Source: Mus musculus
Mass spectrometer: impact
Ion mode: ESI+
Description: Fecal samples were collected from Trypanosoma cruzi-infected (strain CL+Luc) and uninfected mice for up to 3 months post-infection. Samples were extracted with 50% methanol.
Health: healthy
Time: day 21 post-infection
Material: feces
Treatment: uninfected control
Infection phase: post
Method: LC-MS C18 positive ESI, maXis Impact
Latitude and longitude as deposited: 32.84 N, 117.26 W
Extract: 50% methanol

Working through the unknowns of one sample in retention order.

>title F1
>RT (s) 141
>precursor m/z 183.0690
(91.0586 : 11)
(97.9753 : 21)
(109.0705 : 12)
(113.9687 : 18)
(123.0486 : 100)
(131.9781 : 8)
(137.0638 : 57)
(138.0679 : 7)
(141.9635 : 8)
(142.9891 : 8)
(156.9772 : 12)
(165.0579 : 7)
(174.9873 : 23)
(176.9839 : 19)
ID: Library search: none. Candidate ion formulas, none certain: C6H15O4S+, score 0.53. If right, neutral C6H14O4S, [M+H]+. Mass differences fit CH2O2 to 137.0638, C2H4O2 to 123.0486.

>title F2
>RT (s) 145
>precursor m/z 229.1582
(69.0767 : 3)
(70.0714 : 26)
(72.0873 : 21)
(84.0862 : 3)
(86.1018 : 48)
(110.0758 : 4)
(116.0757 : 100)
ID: Best ion formula, uncertain: C16H21O+. Possibly formed in the source. Much of the strong signal is not assigned to this ion.

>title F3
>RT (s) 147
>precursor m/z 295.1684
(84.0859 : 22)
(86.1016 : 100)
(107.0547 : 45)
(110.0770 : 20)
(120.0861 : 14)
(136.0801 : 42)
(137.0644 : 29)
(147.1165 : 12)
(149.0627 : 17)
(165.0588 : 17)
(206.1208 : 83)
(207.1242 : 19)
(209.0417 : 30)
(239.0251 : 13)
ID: Best ion formula, uncertain: C15H23N2O4+. A better scan would help confirm this. Much of the strong signal is not assigned to this ion.
